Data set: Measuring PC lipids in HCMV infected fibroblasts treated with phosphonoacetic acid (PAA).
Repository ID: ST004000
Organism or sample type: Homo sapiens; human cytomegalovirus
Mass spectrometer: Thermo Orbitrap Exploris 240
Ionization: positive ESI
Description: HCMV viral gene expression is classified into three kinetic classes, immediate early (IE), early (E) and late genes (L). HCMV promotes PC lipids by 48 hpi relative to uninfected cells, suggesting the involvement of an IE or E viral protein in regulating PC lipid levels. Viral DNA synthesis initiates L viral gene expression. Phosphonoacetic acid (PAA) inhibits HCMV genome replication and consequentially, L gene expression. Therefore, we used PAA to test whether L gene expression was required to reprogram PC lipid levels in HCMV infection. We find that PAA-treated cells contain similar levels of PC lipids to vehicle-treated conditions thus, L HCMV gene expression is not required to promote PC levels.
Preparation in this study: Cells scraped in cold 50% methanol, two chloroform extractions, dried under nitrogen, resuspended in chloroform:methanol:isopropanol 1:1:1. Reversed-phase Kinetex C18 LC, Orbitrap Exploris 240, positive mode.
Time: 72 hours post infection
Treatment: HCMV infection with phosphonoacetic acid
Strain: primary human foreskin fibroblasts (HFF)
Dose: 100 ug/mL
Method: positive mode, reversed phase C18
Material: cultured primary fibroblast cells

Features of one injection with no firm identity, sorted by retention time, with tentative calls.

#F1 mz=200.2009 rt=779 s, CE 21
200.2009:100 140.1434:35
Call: C12H26NO+; most likely C12H25NO as [M+H]+. No structure assigned. Estimated probability 0.76.

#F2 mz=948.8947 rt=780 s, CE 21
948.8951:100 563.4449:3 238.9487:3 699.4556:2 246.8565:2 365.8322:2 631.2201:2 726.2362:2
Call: Ion formula probably C60H118NO6+. This scan alone may not settle the call.

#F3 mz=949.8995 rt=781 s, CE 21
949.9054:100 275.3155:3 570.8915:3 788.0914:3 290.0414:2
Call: Ion formula probably C60H118NO6+. The selected precursor is its M+1 isotope peak.

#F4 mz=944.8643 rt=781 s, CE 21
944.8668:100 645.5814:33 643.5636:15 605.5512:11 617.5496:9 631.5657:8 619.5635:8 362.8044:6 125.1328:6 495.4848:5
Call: Ion formula probably C60H114NO6+.

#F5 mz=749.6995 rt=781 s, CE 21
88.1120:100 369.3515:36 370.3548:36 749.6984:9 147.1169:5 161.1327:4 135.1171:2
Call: Ion formula C51H90NO2+; adduct and structure open. Class: Steroids and steroid derivatives. The selected precursor is its M+1 isotope peak. Estimated probability 0.97.

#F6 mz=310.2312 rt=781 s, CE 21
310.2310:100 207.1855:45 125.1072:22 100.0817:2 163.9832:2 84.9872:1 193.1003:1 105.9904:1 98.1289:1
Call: Ion formula probably C17H32N3S+. This scan alone may not settle the call. Estimated probability 0.69.
Candidates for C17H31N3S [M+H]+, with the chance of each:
N,N'-dicyclohexylthiomorpholine-4-carboximidamide, C1CCC(N=C(NC2CCCCC2)N2CCSCC2)CC1: 0.17
none of these: 0.83

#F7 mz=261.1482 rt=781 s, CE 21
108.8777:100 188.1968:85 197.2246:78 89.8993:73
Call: Ion formula probably C16H21O3+. This ion alone may not settle the call.

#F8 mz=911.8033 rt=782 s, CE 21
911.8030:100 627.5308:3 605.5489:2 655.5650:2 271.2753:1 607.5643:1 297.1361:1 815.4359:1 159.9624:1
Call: C57H108NaO6+; most likely C57H108O6 as [M+Na]+. No structure assigned. Estimated probability 0.74.

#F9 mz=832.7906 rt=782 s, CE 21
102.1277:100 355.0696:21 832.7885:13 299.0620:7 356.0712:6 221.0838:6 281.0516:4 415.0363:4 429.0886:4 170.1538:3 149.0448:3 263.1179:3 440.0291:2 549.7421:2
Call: Reads as siloxane background ion. Estimated probability 0.95.

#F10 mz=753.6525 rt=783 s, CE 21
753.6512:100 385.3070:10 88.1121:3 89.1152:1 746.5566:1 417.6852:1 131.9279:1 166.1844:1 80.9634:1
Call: A weak lead: CE 24:3, C51H86O2, [M+Na]+. Estimated probability 0.68.

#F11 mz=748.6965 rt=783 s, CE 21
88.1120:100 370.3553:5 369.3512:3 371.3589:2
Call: Ion formula probably C51H90NO2+. Estimated probability 0.70.

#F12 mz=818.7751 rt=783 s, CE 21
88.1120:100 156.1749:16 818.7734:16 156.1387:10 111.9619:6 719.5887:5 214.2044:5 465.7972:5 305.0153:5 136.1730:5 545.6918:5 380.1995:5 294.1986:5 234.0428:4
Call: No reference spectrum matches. No formula scored well.

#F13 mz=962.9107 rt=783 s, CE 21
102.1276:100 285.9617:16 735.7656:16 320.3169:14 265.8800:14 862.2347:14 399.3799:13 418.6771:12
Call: Ion formula probably C61H120NO6+. Estimated probability 0.63.

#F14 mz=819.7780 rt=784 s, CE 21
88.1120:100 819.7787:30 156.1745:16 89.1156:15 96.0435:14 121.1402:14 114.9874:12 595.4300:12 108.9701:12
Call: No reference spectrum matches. No formula scored well.

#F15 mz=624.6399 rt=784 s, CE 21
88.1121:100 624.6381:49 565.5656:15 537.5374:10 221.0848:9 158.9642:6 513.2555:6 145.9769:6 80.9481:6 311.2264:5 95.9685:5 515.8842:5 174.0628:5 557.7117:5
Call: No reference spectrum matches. Candidate ion formulas, none certain: C39H82N3O2+, score 0.12. Precursor loses C3H9N to 565.5656.

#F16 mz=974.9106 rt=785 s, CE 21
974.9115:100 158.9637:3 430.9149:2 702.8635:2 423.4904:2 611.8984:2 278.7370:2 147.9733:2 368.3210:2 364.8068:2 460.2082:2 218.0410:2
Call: Ion formula probably C62H120NO6+. This scan alone may not settle the call.

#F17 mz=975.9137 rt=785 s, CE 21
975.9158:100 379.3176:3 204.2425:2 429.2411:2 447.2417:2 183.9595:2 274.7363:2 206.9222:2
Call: Ion formula probably C62H120NO6+. The selected precursor is its M+1 isotope peak.

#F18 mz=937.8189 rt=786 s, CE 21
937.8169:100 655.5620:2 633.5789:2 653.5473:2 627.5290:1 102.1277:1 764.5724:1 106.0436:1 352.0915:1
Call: Ion formula probably C59H110NaO6+.

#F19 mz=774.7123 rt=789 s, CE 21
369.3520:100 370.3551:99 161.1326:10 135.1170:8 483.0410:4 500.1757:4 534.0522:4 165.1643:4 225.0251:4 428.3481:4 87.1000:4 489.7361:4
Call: A weak lead: CE 26:4, C53H88O2, [M+NH4]+. Estimated probability 0.51.

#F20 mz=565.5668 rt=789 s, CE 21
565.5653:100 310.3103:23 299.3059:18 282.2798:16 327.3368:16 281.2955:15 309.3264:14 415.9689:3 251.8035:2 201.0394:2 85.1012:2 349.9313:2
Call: Likely N-[2-(hexadecanoylamino)ethyl]octadecanamide, CCCCCCCCCCCCCCCCCC(=O)NCCNC(=O)CCCCCCCCCCCCCCC or a close isomer (C36H72N2O2, [M+H]+). Estimated probability 0.72.
Candidates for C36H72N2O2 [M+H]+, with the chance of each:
N-[2-(hexadecanoylamino)ethyl]octadecanamide, CCCCCCCCCCCCCCCCCC(=O)NCCNC(=O)CCCCCCCCCCCCCCC: 0.72
none of these: 0.28

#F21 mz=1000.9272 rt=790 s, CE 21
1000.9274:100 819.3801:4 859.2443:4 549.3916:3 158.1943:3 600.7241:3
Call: Ion formula probably C64H122NO6+. This scan alone may not settle the call.

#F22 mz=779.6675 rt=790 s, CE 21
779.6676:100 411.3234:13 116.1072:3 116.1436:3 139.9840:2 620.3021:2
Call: A weak lead: CE 26:4, C53H88O2, [M+Na]+. This ion alone may not settle the call. Estimated probability 0.67.

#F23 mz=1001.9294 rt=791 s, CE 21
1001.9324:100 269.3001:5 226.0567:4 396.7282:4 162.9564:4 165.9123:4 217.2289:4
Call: Ion formula probably C64H122NO6+. The selected precursor is its M+1 isotope peak.

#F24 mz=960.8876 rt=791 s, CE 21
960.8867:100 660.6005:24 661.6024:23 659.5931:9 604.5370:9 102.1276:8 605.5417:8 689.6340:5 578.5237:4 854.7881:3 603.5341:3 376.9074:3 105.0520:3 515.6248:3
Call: Ion formula C61H116NO6+; adduct and structure open. The selected precursor is its M+2 isotope peak.

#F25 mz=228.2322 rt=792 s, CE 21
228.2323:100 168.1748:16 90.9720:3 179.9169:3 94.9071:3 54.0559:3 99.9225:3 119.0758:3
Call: Ion formula probably C14H30NO+.

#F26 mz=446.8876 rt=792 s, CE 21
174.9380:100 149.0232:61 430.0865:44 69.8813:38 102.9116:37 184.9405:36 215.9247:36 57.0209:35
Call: Reads as inorganic or metal-containing ion. Estimated probability 0.65.

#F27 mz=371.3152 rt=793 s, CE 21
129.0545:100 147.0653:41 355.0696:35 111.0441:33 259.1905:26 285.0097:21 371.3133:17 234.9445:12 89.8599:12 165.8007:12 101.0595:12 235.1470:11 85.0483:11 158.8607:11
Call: [M+H]+ of C22H42O4, probably Di(2-ethylhexyl) adipate, CCCCC(CC)COC(=O)CCCCC(=O)OCC(CC)CCCC. Class: Fatty Acyls. This scan alone may not settle the call. Estimated probability 0.84.
Candidates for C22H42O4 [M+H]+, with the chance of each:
Di(2-ethylhexyl) adipate, CCCCC(CC)COC(=O)CCCCC(=O)OCC(CC)CCCC: 0.84
Dioctyl adipate, CCCCCCCCOC(=O)CCCCC(=O)OCCCCCCCC: 0.03
none of these: 0.13

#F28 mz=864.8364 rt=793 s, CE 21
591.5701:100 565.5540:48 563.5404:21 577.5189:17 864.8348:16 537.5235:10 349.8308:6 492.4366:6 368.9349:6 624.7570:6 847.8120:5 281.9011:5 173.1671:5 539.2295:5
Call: C55H110NO5+; most likely C55H106O5 as [M+NH4]+. No structure assigned. Class: Glycerolipids. This scan alone may not settle the call. Estimated probability 0.93.

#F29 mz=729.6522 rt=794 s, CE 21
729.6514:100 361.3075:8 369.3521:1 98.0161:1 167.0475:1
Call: A weak lead: CE 22:1, C49H86O2, [M+Na]+. This ion alone may not settle the call. Estimated probability 0.59.
